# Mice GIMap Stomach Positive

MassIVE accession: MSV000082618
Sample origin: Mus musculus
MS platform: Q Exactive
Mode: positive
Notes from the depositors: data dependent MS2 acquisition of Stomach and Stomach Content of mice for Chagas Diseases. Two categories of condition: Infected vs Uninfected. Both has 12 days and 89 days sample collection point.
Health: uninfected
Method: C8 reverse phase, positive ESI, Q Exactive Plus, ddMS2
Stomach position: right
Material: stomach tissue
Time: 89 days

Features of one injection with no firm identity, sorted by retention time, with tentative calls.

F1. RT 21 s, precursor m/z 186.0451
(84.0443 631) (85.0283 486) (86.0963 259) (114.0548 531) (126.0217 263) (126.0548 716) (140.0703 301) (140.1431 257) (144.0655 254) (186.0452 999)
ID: Low-mass fragments fit 140.0703 C7H10NO2+, 126.0548 C6H8NO2+, 114.0548 C5H8NO2+.

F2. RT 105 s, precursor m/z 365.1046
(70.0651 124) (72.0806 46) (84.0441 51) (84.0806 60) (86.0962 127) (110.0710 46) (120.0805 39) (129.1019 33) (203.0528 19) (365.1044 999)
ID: Losses from the precursor: C6H10O5 to 203.0528. Low-mass fragments fit 129.1019 C6H13N2O+, 120.0805 C8H10N+, 110.0710 C5H8N3+, 86.0962 C5H12N+, 84.0806 C5H10N+, 84.0441 C4H6NO+, 72.0806 C4H10N+, 70.0651 C4H8N+.

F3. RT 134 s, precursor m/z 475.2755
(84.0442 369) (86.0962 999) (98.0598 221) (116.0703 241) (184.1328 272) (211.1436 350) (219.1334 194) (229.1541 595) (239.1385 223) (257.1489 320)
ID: Tentative composition C21H39N4O8+.
Assigned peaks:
  257.1489: C12H21N2O4+
  239.1385: C12H19N2O3+
  229.1541: C11H21N2O3+
  219.1334: C9H19N2O4+
  211.1436: C11H19N2O2+
  184.1328: C10H18NO2+
  116.0703: C5H10NO2+
  98.0598: C5H8NO+
  86.0962: C5H12N+
  84.0442: C4H6NO+

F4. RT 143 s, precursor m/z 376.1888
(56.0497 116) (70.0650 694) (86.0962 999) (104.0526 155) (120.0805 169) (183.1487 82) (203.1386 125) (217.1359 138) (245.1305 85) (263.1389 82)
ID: C16H30N3O5S+; most likely C16H29N3O5S as [M+H]+. No structure assigned. Class: Carboxylic acids and derivatives. This scan alone may not settle the call.
Assigned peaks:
  263.1389: C14H19N2O3+
  245.1305: C11H21N2O2S+
  217.1359: C10H21N2OS+
  203.1386: C9H19N2O3+
  183.1487: C10H19N2O+
  120.0805: C8H10N+
  104.0526: C4H10NS+
  86.0962: C5H12N+
  70.0650: C4H8N+
  56.0497: C3H6N+
Ranked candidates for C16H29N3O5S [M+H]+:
  9% CSCCC(NC(C)=O)C(=O)NC(CC(C)C)C(=O)NC(C)C(=O)O (in silico)
  4% COC(=O)CNC(=O)C(CC(C)C)NC(=O)C(CCSC)NC(C)=O (in silico)
  87% none of these

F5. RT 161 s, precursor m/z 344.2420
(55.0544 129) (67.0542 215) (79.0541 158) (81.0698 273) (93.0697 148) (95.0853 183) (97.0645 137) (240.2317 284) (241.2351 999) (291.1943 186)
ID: Composition C18H34NO5+; not identified further.
Assigned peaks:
  291.1943: C18H27O3+ (2 H2O + NH3 lost)
  240.2317: C15H30NO+
  97.0645: C6H9O+
  95.0853: C7H11+
  93.0697: C7H9+
  81.0698: C6H9+
  79.0541: C6H7+
  67.0542: C5H7+
  55.0544: C4H7+

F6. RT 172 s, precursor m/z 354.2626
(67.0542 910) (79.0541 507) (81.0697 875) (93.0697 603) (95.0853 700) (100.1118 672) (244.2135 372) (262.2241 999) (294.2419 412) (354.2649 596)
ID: C20H36NO4+; most likely C20H35NO4 as [M+H]+. No structure assigned.
Assigned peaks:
  354.2649: C20H36NO4+ precursor
  294.2419: C18H32NO2+ (C2H4O2 lost)
  100.1118: C6H14N+
  95.0853: C7H11+
  93.0697: C7H9+
  81.0697: C6H9+
  79.0541: C6H7+
  67.0542: C5H7+

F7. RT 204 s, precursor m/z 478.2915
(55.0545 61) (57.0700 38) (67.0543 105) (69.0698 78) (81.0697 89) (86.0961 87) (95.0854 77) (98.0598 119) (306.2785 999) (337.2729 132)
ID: Likely GP-NAE 18:2, CCCCCC=CCC=CCCCCCCCC(=O)NCCOP(=O)(O)OCC(O)CO or a close isomer (C23H44NO7P, [M+H]+). Class: Glycerophospholipids.
Assigned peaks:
  337.2729: C21H37O3+
  306.2785: C20H36NO+
  98.0598: C5H8NO+
  95.0854: C7H11+
  86.0961: C5H12N+
  81.0697: C6H9+
  69.0698: C5H9+
  67.0543: C5H7+
  55.0545: C4H7+
Ranked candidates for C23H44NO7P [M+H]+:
  73% GP-NAE 18:2, CCCCCC=CCC=CCCCCCCCC(=O)NCCOP(=O)(O)OCC(O)CO
  27% none of these

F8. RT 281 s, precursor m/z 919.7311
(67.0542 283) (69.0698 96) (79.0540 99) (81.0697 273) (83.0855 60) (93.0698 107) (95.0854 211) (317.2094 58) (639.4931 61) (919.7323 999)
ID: Tentative composition C57H100NaO7+.
Assigned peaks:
  919.7323: C57H100NaO7+ precursor
  639.4931: C39H68NaO5+
  95.0854: C7H11+
  93.0698: C7H9+
  83.0855: C6H11+
  81.0697: C6H9+
  79.0540: C6H7+
  69.0698: C5H9+
  67.0542: C5H7+

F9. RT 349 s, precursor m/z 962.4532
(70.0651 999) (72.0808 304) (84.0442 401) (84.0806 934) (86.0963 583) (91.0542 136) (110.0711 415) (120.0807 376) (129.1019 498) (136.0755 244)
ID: Low-mass fragments fit 136.0755 C8H10NO+, 129.1019 C6H13N2O+, 120.0807 C8H10N+, 110.0711 C5H8N3+, 91.0542 C7H7+, 86.0963 C5H12N+, 84.0806 C5H10N+, 84.0442 C4H6NO+, 72.0808 C4H10N+, 70.0651 C4H8N+.

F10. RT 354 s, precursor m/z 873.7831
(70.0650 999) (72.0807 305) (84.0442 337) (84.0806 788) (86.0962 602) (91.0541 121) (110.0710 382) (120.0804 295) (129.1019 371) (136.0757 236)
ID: Low-mass fragments fit 136.0757 C8H10NO+, 129.1019 C6H13N2O+, 120.0804 C8H10N+, 110.0710 C5H8N3+, 91.0541 C7H7+, 86.0962 C5H12N+, 84.0806 C5H10N+, 84.0442 C4H6NO+, 72.0807 C4H10N+, 70.0650 C4H8N+.

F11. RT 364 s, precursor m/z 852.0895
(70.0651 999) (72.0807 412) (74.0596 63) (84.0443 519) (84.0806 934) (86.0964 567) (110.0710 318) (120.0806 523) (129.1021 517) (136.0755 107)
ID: Low-mass fragments fit 136.0755 C8H10NO+, 129.1021 C6H13N2O+, 120.0806 C8H10N+, 110.0710 C5H8N3+, 86.0964 C5H12N+, 84.0806 C5H10N+, 84.0443 C4H6NO+, 74.0596 C3H8NO+, 72.0807 C4H10N+, 70.0651 C4H8N+.

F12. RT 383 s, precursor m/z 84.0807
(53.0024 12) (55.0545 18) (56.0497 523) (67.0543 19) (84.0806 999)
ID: Composition C5H10N+; not identified further. This scan alone may not settle the call.
Assigned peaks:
  84.0806: C5H10N+ precursor
  56.0497: C3H6N+ (C2H4 lost)
Ranked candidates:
  24% Prolinol, OCC1CCCN1 as [M+H-H2O]+
  9% piperidin-3-ol, OC1CCCNC1 as [M+H-H2O]+
  4% Tetrahydropyridine, C1=CNCCC1 as [M+H]+
  63% none of these
